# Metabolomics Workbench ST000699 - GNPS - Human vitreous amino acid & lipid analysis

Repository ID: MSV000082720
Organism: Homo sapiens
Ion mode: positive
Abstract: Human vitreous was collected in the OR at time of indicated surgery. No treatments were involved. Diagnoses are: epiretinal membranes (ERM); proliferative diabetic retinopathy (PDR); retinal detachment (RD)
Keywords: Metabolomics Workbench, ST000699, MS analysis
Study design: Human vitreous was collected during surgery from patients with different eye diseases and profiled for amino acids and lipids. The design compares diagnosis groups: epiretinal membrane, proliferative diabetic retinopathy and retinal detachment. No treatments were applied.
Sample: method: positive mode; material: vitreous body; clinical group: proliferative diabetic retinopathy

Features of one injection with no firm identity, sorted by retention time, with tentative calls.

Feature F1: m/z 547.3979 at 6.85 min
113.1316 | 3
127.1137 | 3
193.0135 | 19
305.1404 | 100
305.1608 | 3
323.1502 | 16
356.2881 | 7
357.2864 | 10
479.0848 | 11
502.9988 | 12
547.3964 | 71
Ion C33H55O6+, likely [M+H]+ of C33H54O6; structure open. Likely class: Benzene and substituted derivatives.
Structure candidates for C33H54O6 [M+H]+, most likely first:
trioctyl benzene-1,2,4-tricarboxylate, CCCCCCCCOC(=O)c1ccc(C(=O)OCCCCCCCC)c(C(=O)OCCCCCCCC)c1 (18%)
Tris(2-ethylhexyl)trimellitate, CCCCC(CC)COC(=O)c1ccc(C(=O)OCC(CC)CCCC)c(C(=O)OCC(CC)CCCC)c1 (12%)
tris(6-methylheptyl) benzene-1,2,4-tricarboxylate, CC(C)CCCCCOC(=O)c1ccc(C(=O)OCCCCCC(C)C)c(C(=O)OCCCCCC(C)C)c1 (8%)
trioctan-2-yl benzene-1,2,4-tricarboxylate, CCCCCCC(C)OC(=O)c1ccc(C(=O)OC(C)CCCCCC)c(C(=O)OC(C)CCCCCC)c1 (4%)
something else (58%)
Fragment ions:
193.0135 = C9H5O5+
305.1404 = C17H21O5+
323.1502 = C17H23O6+
547.3964 = C33H55O6+ (precursor)

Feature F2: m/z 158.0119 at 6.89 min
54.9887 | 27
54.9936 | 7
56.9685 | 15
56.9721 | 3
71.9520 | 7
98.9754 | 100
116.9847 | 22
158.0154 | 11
Likely inorganic or metal-containing ion.

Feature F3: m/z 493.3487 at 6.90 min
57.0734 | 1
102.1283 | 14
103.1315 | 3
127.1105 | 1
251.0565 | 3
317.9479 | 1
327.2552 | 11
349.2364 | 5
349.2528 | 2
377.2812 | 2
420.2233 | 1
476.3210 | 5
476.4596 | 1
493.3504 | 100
Ion formula C27H50NaO6+; adduct and structure open.

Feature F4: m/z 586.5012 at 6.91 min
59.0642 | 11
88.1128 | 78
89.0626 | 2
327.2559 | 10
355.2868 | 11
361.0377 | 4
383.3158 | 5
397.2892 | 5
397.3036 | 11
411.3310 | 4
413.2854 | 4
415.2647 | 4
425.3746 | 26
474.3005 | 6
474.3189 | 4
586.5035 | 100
Ion formula C34H68NO6+; adduct and structure open. Likely class: Glycerolipids. This scan alone may not settle the call.
Fragment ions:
355.2868 = C21H39O4+
383.3158 = C23H43O4+
586.5035 = C34H68NO6+ (precursor)

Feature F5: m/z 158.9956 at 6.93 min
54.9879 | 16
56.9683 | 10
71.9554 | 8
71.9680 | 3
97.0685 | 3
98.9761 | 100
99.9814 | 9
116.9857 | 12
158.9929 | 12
Likely inorganic or metal-containing ion.

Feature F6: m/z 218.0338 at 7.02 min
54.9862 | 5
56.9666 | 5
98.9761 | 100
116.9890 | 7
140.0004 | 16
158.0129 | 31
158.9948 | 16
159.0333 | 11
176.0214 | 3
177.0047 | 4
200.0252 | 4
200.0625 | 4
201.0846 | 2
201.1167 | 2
Probably not a sample metabolite as such: calcium adduct ion, CaC6H12NO5+.

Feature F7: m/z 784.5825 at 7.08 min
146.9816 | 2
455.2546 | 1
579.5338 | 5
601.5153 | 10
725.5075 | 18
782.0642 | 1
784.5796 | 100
Ion formula probably C42H84NNaO8P+. Likely class: Glycerophospholipids.
Fragment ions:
146.9816 = C2H5NaO4P+
725.5075 = C39H75NaO8P+ loss of C3H9N
784.5796 = C42H84NNaO8P+ (precursor)

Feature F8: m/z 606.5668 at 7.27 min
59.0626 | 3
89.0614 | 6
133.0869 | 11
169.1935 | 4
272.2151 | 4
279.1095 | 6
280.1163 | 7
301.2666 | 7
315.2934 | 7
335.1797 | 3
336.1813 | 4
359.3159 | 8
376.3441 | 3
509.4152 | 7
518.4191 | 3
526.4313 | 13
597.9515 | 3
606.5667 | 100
Small ions: 133.0869 C6H13O3+. Possible markers: 133.0869 (polyethylene glycol unit). No formula scored well. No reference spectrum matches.

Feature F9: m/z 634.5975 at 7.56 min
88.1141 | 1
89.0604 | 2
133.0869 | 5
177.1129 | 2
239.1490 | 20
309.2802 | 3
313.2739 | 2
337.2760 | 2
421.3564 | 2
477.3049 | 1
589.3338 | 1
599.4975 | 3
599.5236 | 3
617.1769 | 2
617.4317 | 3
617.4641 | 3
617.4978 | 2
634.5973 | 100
Small ions: 133.0869 C6H13O3+, 89.0604 C4H9O2+. Possible markers: 133.0869 (polyethylene glycol unit). No formula scored well. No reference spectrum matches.

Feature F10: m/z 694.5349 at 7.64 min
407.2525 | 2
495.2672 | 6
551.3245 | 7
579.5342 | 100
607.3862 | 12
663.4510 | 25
Ranked ion formulas (unconfirmed): C39H72N3O7+ 0.09. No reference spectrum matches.

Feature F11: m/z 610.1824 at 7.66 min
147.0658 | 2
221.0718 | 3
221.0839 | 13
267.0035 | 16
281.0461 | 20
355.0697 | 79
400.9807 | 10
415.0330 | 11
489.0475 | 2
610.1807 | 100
Likely siloxane background ion.

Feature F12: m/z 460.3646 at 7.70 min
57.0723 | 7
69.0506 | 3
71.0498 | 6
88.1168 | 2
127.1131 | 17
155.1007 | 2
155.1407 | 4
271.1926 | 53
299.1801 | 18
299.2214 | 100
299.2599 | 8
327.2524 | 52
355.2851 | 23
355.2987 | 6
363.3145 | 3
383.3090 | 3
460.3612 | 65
Ion C25H50NO6+, likely [M+NH4]+ of C25H46O6; structure open. Likely class: Glycerolipids. This scan alone may not settle the call.
Fragment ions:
71.0498 = C4H7O+
299.2214 = C17H31O4+
299.2599 = C18H35O3+
327.2524 = C19H35O4+
355.2851 = C21H39O4+
460.3612 = C25H50NO6+ (precursor)

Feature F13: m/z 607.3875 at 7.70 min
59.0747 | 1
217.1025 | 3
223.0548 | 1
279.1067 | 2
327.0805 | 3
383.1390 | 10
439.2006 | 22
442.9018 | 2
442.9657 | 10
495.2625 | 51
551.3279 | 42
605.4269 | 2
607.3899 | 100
Ion C38H56O4P+, likely [M+H]+ of C38H55O4P; structure open.
Structure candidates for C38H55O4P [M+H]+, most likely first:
CC(C)(C)c1ccc(OP(=O)(Oc2ccc(C(C)(C)C)cc2C(C)(C)C)Oc2ccc(C(C)(C)C)cc2C(C)(C)C)cc1 (in silico) (12%)
(2-tert-butylphenyl) bis(2,4-ditert-butylphenyl) phosphate, CC(C)(C)c1ccc(OP(=O)(Oc2ccccc2C(C)(C)C)Oc2ccc(C(C)(C)C)cc2C(C)(C)C)c(C(C)(C)C)c1 (4%)
CC(C)(C)CC(C)(C)c1ccc(OP(=O)(Oc2ccc(C(C)(C)C)cc2)Oc2ccc(C(C)(C)CC(C)(C)C)cc2)cc1 (in silico) (3%)
something else (81%)
Fragment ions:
217.1025 = C17H13+
383.1390 = C22H24O4P+
439.2006 = C26H32O4P+
551.3279 = C34H48O4P+ loss of C4H8
607.3899 = C38H56O4P+ (precursor)

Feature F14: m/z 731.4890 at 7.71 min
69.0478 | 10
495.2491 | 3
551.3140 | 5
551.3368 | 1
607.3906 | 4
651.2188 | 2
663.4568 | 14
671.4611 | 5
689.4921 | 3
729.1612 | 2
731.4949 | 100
Ion formula probably C50H64N2NaO+. This scan alone may not settle the call.
Fragment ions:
551.3140 = C38H42NNaO+•
551.3368 = C38H44N2Na+
689.4921 = C49H64NNa+•
731.4949 = C50H64N2NaO+ (precursor)

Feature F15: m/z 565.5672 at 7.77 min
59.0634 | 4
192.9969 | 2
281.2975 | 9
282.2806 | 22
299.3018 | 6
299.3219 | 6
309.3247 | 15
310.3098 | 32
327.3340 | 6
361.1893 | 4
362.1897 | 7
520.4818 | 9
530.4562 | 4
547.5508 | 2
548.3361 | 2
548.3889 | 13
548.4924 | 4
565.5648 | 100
Ion formula probably C36H73N2O2+.

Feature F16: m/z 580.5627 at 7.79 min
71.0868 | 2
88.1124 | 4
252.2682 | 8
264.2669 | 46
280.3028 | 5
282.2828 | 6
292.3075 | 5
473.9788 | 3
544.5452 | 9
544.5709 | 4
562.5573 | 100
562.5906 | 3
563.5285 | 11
Tentatively the lipid Cer 37:1;O2 (C37H73NO3, [M+H]+).
Fragment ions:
252.2682 = C17H34N+
264.2669 = C18H34N+
544.5452 = C37H70NO+ loss of 2 H2O
562.5573 = C37H72NO2+ loss of H2O

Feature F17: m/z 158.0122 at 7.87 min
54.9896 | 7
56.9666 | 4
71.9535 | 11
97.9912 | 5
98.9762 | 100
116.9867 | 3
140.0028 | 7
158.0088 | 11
Likely inorganic or metal-containing ion.

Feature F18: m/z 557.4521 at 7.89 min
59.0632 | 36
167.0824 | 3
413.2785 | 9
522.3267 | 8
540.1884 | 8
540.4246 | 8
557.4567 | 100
Ion formula probably C31H61N2O6+. This ion alone may not settle the call.

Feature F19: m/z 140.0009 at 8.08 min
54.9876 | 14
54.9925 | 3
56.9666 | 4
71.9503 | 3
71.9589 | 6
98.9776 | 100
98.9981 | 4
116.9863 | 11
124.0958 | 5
Likely inorganic or metal-containing ion.

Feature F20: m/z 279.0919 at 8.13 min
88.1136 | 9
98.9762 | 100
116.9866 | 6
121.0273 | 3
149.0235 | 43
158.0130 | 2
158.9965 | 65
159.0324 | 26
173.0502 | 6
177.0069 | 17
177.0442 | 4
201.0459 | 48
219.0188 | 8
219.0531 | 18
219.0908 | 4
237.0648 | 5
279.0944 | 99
Likely metal adduct ion.

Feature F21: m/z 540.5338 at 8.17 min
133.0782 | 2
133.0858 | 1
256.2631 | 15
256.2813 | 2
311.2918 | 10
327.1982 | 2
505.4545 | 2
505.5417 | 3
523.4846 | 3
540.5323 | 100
Ion formula probably C34H70NO3+. This scan alone may not settle the call.

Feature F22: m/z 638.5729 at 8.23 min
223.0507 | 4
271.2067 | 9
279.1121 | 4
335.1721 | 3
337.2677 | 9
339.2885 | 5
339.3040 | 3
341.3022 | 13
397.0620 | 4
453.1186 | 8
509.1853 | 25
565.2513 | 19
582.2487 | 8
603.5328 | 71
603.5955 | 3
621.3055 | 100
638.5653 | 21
Ion formula C39H76NO5+; adduct and structure open. This scan alone may not settle the call. Much of the strong signal is not assigned to this ion.

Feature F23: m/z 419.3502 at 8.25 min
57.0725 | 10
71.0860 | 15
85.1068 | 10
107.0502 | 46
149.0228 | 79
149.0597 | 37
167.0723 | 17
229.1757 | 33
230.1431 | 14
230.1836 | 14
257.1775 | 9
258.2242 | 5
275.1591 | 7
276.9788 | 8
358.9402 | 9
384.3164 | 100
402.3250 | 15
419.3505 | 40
Ion formula probably C27H47O3+.

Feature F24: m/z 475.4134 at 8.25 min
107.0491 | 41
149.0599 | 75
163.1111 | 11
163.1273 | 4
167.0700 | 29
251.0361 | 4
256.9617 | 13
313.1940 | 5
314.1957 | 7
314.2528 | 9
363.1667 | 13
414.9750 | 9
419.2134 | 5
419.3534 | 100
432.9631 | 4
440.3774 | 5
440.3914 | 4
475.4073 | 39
Ion formula probably C31H55O3+. This scan alone may not settle the call.
Structure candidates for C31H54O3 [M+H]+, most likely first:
octadecyl 3-(3-tert-butyl-4-hydroxyphenyl)propanoate, CCCCCCCCCCCCCCCCCCOC(=O)CCc1ccc(O)c(C(C)(C)C)c1 (7%)
octadecyl 3-(2-tert-butyl-4-hydroxyphenyl)propanoate, CCCCCCCCCCCCCCCCCCOC(=O)CCc1ccc(O)cc1C(C)(C)C (7%)
CCCCC(C)CC(C)(C)c1cc(CCC(=O)OCC(C)(C)CCCC)cc(C(C)(C)C)c1O (4%)
CC(C)CCCCCCCCCCCOC(=O)CCc1cc(C(C)(C)C)c(O)c(C(C)(C)C)c1 (4%)
tetradecyl 3-(3,5-ditert-butyl-4-hydroxyphenyl)propanoate, CCCCCCCCCCCCCCOC(=O)CCc1cc(C(C)(C)C)c(O)c(C(C)(C)C)c1 (3%)
something else (75%)
Fragment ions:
107.0491 = C7H7O+
149.0599 = C9H9O2+
163.1111 = C11H15O+
167.0700 = C9H11O3+
419.3534 = C27H47O3+ loss of C4H8

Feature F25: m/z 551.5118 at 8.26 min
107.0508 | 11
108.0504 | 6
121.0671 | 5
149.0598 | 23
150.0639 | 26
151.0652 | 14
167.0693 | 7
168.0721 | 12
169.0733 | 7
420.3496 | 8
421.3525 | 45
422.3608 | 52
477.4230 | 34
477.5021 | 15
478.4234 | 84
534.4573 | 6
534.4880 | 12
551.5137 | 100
Precursor loses NH3 to 534.4880. Ranked ion formulas (unconfirmed): C34H67N2O3+ 0.70. The first would be C34H66N2O3 as [M+H]+. If C34H67N2O3+: fragment formulas: 534.4880 C34H64NO3+, 478.4234 C30H56NO3+, 477.5021 C33H65O+, 422.3608 C26H48NO3+, 167.0693 C9H11O3+, 149.0598 C9H9O2+. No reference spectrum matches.
